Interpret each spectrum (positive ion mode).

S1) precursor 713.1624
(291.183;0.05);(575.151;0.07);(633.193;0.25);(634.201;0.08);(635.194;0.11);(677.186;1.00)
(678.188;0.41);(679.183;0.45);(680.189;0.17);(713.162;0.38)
Losses from the precursor: HCl to 677.186, HPO3 to 633.193. Observed at 1.7 min.

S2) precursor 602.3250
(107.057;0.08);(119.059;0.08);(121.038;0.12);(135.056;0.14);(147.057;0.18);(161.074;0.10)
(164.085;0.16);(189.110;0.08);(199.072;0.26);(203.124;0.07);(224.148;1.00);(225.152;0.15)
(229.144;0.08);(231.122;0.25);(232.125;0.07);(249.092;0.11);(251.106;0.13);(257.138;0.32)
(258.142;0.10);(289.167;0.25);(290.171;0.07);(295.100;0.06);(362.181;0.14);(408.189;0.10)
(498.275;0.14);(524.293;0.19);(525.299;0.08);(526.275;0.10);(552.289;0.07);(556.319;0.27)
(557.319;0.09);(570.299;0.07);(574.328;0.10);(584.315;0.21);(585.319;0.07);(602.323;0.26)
Losses from the precursor: H2O to 584.315, CH2O2 to 556.319. Observed at 1.4 min.

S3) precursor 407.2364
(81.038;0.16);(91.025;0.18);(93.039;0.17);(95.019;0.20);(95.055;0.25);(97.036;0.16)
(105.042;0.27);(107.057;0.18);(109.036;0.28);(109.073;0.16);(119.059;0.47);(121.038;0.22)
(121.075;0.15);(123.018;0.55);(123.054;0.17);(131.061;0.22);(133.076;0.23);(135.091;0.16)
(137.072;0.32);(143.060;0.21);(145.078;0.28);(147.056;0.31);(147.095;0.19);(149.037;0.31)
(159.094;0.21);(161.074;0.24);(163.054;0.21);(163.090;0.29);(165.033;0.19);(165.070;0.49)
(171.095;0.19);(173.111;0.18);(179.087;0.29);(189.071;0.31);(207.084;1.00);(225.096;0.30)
Fragments with one fitting formula: 143.060 C9H7N2+, 135.091 C8H11N2+, 133.076 C8H9N2+, 131.061 C8H7N2+. Observed at 1.1 min.

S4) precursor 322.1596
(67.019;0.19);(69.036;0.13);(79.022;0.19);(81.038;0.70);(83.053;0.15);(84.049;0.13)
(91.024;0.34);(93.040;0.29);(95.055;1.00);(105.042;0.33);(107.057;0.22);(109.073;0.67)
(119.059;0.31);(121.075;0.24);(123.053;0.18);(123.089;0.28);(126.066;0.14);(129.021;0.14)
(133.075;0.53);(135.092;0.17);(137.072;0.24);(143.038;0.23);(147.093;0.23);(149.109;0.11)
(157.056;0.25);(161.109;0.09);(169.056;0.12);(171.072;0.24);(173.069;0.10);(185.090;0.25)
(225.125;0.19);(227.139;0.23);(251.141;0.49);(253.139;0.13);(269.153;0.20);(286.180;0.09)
Fragments with one fitting formula: 135.092 C8H11N2+, 133.075 C8H9N2+, 126.066 C5H8N3O+. Observed at 2.8 min.

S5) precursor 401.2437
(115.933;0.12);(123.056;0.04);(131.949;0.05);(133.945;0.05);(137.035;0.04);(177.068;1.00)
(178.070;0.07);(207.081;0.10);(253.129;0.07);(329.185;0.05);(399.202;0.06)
Ion formula probably C23H33N2O4+. Much of the strong signal is not assigned to this ion. Observed at 1.1 min.

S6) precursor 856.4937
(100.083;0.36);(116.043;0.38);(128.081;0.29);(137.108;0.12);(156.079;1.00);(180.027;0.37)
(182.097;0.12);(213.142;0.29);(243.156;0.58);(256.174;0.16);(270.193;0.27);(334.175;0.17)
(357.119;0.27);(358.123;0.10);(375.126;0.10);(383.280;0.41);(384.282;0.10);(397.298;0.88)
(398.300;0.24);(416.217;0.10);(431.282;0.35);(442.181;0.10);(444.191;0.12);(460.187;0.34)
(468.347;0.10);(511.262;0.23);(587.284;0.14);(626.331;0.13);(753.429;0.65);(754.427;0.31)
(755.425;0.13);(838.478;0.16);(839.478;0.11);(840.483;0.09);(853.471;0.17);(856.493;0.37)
Fragments with one fitting formula: 137.108 C8H13N2+, 128.081 C5H10N3O+. Observed at 2.2 min.

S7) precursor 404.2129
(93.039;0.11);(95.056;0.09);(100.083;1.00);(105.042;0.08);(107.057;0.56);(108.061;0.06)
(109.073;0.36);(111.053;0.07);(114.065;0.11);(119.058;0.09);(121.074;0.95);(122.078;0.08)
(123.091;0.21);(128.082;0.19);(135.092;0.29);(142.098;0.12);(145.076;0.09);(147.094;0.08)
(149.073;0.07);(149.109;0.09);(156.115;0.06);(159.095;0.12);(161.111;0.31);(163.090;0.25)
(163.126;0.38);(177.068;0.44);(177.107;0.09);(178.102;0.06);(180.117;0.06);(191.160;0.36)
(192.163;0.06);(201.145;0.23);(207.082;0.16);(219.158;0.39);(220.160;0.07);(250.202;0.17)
Fragments with one fitting formula: 145.076 C9H9N2+, 135.092 C8H11N2+, 128.082 C5H10N3O+. Observed at 0.5 min.

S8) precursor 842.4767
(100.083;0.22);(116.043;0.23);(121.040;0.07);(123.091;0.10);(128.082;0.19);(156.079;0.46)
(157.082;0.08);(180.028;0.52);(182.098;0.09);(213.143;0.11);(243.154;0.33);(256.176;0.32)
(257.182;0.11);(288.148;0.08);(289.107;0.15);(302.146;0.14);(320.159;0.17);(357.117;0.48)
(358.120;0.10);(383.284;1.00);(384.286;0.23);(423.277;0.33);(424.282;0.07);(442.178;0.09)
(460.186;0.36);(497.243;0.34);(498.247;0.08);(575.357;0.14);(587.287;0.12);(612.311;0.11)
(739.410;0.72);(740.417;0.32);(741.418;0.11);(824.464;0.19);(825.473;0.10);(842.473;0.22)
Losses from the precursor: H2O to 824.464. Fragments with one fitting formula: 128.082 C5H10N3O+, 123.091 C7H11N2+. Observed at 1.8 min.

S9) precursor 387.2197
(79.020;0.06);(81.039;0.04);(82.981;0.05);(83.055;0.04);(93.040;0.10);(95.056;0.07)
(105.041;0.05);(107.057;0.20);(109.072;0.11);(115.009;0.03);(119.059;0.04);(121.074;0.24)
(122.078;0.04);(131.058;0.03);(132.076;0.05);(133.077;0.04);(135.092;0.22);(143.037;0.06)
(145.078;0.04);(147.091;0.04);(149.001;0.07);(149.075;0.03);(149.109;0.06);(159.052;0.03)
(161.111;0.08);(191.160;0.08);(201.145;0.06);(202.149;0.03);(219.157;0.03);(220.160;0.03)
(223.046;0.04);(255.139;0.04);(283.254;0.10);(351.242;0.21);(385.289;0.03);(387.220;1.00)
Losses from the precursor: HCl to 351.242. Fragments with one fitting formula: 147.091 C9H11N2+, 135.092 C8H11N2+. Observed at 3.0 min.

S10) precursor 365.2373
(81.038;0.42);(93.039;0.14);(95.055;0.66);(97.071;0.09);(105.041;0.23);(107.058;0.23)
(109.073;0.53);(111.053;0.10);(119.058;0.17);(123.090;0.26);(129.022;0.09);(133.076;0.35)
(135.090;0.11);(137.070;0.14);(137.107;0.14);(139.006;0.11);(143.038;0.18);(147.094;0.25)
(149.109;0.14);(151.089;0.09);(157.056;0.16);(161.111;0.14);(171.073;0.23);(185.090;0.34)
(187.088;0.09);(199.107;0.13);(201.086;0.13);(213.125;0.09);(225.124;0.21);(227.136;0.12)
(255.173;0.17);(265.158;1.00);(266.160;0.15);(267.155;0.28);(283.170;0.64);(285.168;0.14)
Fragments with one fitting formula: 137.107 C8H13N2+, 133.076 C8H9N2+. Observed at 2.9 min.

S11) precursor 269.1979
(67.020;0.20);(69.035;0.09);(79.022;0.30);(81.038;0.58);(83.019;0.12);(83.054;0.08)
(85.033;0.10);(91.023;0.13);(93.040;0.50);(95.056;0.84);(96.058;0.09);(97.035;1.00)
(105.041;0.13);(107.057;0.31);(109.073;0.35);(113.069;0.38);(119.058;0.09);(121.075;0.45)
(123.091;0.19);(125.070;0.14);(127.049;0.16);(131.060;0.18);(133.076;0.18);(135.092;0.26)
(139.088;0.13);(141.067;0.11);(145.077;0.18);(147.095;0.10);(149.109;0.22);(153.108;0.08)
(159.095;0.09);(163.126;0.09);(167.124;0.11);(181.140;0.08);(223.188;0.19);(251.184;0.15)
Fragments with one fitting formula: 135.092 C8H11N2+, 133.076 C8H9N2+. Observed at 1.7 min.

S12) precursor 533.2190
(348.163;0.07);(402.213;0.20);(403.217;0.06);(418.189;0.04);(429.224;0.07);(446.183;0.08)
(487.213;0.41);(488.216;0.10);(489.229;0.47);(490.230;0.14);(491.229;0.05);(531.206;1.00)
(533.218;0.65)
Losses from the precursor: CO2 to 489.229, CH2O2 to 487.213. Candidate ion formulas, none certain: C27H32F3N4O2S+ (score 0.12, explains 85%). Observed at 2.5 min.

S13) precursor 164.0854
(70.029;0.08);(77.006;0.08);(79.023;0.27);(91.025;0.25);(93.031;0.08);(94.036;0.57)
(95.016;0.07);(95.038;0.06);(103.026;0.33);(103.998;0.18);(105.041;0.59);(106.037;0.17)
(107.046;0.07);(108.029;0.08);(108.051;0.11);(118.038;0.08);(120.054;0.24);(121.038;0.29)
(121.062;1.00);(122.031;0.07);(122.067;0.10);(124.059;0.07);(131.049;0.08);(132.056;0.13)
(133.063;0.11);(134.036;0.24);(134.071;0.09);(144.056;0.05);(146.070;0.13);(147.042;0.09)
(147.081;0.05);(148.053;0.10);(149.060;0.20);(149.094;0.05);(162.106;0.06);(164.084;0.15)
No confident match or formula. Observed at 0.3 min.

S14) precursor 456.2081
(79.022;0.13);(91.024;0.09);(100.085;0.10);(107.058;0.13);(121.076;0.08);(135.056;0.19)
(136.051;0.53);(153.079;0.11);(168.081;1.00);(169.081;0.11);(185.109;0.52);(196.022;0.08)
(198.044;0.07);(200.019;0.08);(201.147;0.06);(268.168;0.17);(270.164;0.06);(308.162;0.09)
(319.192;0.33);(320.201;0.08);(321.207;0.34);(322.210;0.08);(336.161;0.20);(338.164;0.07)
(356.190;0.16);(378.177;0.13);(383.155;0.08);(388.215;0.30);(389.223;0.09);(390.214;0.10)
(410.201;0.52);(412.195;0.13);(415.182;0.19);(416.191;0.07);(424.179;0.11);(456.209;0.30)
Losses from the precursor: CH2O2 to 410.201. Fragments with one fitting formula: 121.076 C7H9N2+. Observed at 1.5 min.

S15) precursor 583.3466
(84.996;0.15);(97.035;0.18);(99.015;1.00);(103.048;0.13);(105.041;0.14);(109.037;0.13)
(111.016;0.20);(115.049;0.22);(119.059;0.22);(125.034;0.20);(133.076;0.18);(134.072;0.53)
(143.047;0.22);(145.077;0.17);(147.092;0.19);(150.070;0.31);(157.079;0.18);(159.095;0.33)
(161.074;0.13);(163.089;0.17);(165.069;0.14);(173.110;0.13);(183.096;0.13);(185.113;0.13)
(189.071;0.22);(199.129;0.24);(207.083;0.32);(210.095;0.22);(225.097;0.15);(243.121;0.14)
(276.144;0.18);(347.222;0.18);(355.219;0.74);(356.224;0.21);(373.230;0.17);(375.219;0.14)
Fragments with one fitting formula: 147.092 C9H11N2+, 133.076 C8H9N2+. Observed at 0.4 min.

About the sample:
Organism: Lyngbya sp.
Instrument: impact HD
Study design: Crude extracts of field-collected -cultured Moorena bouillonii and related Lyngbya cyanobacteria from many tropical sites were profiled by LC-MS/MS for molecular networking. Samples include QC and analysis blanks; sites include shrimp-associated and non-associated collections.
Run details: shrimp association: shrimp; setting: Papua New Guinea; material: cyanobacterial biomass; extract: dichloromethane-methanol (2:1); latitude and longitude as deposited: 10.26 S, 150.77 E
Title: Moorena bouillonii extracts
Tags: Cyanobacterium, Moorena bouillonii
Accession: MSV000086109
